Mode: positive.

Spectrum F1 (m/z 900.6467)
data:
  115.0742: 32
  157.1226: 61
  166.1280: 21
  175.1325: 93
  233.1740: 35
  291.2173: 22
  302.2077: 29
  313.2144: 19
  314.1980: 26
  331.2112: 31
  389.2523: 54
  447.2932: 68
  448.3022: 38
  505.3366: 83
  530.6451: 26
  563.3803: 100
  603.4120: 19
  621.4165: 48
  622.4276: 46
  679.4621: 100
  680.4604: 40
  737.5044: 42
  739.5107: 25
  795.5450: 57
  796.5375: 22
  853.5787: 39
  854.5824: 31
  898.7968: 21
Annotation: Ion formula probably C53H91NO8P+. RT 9.8 min.

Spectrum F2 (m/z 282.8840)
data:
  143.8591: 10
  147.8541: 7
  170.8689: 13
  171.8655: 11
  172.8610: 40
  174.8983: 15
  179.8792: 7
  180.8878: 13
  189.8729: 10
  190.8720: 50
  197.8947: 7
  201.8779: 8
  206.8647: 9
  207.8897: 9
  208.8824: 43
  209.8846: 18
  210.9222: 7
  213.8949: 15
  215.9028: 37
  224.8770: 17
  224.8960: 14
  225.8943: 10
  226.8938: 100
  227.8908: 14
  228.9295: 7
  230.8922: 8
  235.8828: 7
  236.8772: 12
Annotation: Reads as inorganic or metal-containing ion. RT 12.4 min.

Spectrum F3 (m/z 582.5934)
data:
  129.9858: 2
  132.9846: 4
  158.9717: 2
  173.0517: 3
  188.0280: 2
  218.0529: 2
  242.9971: 2
  245.1124: 2
  255.2564: 2
  256.0102: 3
  268.8202: 2
  281.2937: 40
  282.2798: 100  # C18H36NO+
  283.2783: 11
  284.2942: 4  # C18H38NO+
  292.0212: 2
  299.3057: 42  # C18H39N2O+
  300.3103: 13
  309.3190: 2
  325.8842: 2
  327.3335: 2
  337.8089: 3
  427.1683: 2
  537.5361: 13  # C34H69N2O2+ (C2H7N lost)
  538.5402: 5
  559.3695: 2
  566.4538: 2
Annotation: Tentatively N-[2-(hexadecanoylamino)ethyl]octadecanamide, CCCCCCCCCCCCCCCCCC(=O)NCCNC(=O)CCCCCCCCCCCCCCC or a related isomer (C36H72N2O2, [M+NH4]+). RT 11.2 min.
Possible structures for C36H72N2O2 [M+NH4]+ (probability): 70% N-[2-(hexadecanoylamino)ethyl]octadecanamide, CCCCCCCCCCCCCCCCCC(=O)NCCNC(=O)CCCCCCCCCCCCCCC; 30% none of these

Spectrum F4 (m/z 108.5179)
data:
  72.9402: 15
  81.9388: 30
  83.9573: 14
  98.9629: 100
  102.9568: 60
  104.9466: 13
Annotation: Reads as inorganic or metal-containing ion. RT 12.2 min.

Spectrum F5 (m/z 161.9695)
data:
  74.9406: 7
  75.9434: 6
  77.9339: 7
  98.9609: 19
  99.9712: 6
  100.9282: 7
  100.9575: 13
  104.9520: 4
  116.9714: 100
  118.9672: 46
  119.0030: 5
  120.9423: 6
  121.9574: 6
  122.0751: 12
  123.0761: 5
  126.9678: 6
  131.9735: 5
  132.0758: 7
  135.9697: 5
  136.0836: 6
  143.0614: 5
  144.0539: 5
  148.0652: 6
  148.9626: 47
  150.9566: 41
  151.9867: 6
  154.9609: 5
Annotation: Reads as inorganic or metal-containing ion. RT 12.2 min.

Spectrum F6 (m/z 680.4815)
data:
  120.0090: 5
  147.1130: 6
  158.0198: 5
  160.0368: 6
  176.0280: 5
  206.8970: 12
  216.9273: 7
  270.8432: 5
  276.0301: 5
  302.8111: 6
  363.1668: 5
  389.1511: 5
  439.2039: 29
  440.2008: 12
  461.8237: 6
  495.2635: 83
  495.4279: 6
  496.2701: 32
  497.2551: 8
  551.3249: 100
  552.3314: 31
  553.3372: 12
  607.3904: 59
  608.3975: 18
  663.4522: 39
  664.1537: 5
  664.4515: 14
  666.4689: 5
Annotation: Ion formula probably C42H67NO4P+. RT 10.8 min.

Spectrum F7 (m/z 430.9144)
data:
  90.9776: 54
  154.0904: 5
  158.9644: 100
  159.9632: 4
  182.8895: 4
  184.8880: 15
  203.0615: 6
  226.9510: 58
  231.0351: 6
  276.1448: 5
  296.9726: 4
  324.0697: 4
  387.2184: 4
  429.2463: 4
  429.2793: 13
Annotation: Likely salt cluster ion: C6H6O12Na7+. RT 12.1 min.

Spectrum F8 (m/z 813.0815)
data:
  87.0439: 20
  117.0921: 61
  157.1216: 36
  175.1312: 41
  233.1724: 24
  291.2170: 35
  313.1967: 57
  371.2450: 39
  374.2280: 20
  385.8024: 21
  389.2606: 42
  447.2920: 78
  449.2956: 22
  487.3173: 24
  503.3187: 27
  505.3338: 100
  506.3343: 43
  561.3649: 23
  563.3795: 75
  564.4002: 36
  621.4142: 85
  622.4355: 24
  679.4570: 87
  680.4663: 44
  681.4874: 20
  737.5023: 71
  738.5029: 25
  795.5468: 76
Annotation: Small ions: 87.0439 C4H7O2+. Formula: undetermined. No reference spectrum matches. RT 9.3 min.

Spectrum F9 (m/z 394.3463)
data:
  106.0642: 1  # C7H8N+
  119.0776: 1
  134.0960: 17  # C9H12N+
  135.1012: 1
  136.1082: 1
  137.9748: 1
  192.0647: 1
  210.1295: 1
  236.1496: 1
  237.1491: 1
  250.1693: 1
  251.1679: 2
  267.1842: 1
  279.1386: 1
  282.2233: 1
  297.0012: 1
  322.1295: 1
  322.2498: 13
  323.2595: 8  # C23H33N+•
  324.2631: 2
  338.2859: 1
  355.2484: 1
  379.3096: 1
  394.3460: 100  # C28H44N+ precursor
Annotation: C28H44N+; most likely C28H43N as [M+H]+. No structure assigned. This scan alone may not settle the call. RT 9.7 min.
Possible structures for C28H43N [M+H]+ (probability): 30% DODPA, CC(C)(C)CC(C)(C)c1ccc(Nc2ccc(C(C)(C)CC(C)(C)C)cc2)cc1; 11% CCCCCC(C)(C)c1ccc(Nc2ccc(C(C)(C)CCCCC)cc2)cc1; 4% CCC(C)(C)C(C)(C)c1ccc(Nc2ccc(C(C)(C)C(C)(C)CC)cc2)cc1; 55% none of these

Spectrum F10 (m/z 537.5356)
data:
  109.1175: 2
  176.0670: 4
  281.2960: 28  # C18H37N2+
  282.2784: 100  # C18H36NO+
  283.2831: 18
  284.2840: 3
  291.2069: 2
  299.3057: 15  # C18H39N2O+
  300.3078: 3
  310.3127: 3
Annotation: Tentatively N-[2-(hexadecanoylamino)ethyl]hexadecanamide, CCCCCCCCCCCCCCCC(=O)NCCNC(=O)CCCCCCCCCCCCCCC or a related isomer (C34H68N2O2, [M+H]+). Likely class: Fatty Acyls. RT 11.2 min.
Possible structures for C34H68N2O2 [M+H]+ (probability): 66% N-[2-(hexadecanoylamino)ethyl]hexadecanamide, CCCCCCCCCCCCCCCC(=O)NCCNC(=O)CCCCCCCCCCCCCCC; 34% none of these

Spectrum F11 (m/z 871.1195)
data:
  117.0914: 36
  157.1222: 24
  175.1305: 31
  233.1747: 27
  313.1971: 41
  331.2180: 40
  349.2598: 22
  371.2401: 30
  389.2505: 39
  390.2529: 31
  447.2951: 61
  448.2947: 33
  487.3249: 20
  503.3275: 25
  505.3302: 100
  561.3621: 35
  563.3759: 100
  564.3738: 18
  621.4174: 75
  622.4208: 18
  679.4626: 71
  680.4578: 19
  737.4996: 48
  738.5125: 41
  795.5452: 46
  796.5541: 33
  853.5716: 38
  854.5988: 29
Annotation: Small ions: 157.1222 C9H17O2+, 117.0914 C6H13O2+. Formula: undetermined. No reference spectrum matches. RT 9.6 min.

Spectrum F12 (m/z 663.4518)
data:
  123.0512: 5
  129.0935: 5
  137.0719: 5
  140.9021: 5
  158.0227: 6
  216.9186: 7
  218.0681: 5
  261.8974: 4
  301.0634: 5
  318.9233: 5
  327.0809: 12
  328.7803: 4
  356.7507: 4
  383.1398: 11  # C22H24O4P+
  409.1980: 6
  439.2037: 37  # C26H32O4P+
  439.3386: 4
  439.9141: 5
  440.2047: 9
  495.2652: 100  # C30H40O4P+
  496.2682: 20
  551.3309: 42
  552.3300: 13
  607.3931: 20
  608.4026: 9
  610.3848: 5
  629.3686: 5
  663.4501: 21  # C42H64O4P+ precursor
Annotation: [M+H]+ of C42H63O4P, probably Tris(2,4-di-tert-butylphenyl)phosphate, CC(C)(C)c1ccc(OP(=O)(Oc2ccc(C(C)(C)C)cc2C(C)(C)C)Oc2ccc(C(C)(C)C)cc2C(C)(C)C)c(C(C)(C)C)c1. Likely class: Organic phosphoric acids and derivatives. RT 10.7 min.
Possible structures for C42H63O4P [M+H]+ (probability): 80% Tris(2,4-di-tert-butylphenyl)phosphate, CC(C)(C)c1ccc(OP(=O)(Oc2ccc(C(C)(C)C)cc2C(C)(C)C)Oc2ccc(C(C)(C)C)cc2C(C)(C)C)c(C(C)(C)C)c1; 20% none of these

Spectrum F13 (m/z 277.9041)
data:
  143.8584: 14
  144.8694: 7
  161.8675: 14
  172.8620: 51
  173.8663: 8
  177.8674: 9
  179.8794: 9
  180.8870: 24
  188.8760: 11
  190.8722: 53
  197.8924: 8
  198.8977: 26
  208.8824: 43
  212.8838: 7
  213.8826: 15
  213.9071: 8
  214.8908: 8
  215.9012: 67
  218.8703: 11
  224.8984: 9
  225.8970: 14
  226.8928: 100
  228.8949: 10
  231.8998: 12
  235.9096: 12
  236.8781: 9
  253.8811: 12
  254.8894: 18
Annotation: Reads as inorganic or metal-containing ion. RT 12.4 min.

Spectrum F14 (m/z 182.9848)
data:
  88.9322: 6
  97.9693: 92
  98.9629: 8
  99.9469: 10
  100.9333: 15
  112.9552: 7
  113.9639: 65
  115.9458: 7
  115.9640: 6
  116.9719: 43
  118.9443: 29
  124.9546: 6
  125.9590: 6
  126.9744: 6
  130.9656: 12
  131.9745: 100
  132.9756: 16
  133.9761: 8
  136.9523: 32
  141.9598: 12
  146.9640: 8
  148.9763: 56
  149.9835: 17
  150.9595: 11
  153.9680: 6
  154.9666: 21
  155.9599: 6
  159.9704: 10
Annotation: Reads as inorganic or metal-containing ion. RT 12.4 min.

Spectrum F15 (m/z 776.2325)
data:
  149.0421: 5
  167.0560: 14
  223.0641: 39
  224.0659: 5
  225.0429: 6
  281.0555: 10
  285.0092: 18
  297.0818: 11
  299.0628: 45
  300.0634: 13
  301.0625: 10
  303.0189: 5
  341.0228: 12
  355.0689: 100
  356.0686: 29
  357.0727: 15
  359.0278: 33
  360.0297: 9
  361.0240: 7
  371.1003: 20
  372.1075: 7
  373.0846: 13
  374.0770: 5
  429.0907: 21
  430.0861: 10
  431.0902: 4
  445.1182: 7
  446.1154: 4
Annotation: Reads as siloxane background ion. RT 9.7 min.

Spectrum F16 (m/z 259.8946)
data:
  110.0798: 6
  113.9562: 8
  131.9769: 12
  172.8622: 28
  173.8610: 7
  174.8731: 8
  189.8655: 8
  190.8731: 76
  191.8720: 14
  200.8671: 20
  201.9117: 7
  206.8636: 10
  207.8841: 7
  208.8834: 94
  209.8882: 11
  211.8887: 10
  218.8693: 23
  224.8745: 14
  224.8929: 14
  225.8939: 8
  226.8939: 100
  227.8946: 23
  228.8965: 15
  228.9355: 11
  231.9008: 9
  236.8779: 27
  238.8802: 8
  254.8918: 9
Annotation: Reads as inorganic or metal-containing ion. RT 12.3 min.

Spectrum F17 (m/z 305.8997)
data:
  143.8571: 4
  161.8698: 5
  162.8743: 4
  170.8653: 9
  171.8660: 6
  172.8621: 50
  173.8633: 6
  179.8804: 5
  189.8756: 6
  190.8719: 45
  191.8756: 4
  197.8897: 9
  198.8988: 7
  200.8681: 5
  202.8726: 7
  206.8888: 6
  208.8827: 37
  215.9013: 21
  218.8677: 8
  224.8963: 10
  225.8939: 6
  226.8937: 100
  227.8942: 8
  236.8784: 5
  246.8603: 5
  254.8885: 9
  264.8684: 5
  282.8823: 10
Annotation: Reads as inorganic or metal-containing ion. RT 12.4 min.

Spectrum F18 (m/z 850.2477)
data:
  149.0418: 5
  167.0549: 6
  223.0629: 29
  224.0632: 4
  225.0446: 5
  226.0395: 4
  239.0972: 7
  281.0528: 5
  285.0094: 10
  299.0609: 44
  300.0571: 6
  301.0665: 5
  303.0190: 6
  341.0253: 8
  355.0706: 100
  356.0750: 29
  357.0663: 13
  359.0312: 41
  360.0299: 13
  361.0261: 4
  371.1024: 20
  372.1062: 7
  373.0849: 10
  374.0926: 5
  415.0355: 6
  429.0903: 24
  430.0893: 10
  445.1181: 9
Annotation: Reads as siloxane background ion. RT 10.1 min.

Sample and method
Organism: Mus musculus
Acquired on: impact
Material: caecum tissue
Extract: methanol-water (1:1)
Method: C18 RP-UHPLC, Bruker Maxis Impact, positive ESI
Health: healthy
Title: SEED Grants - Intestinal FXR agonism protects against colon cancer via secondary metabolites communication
Keywords: SEED Grants, Mouse, GNPS, Metabolomics
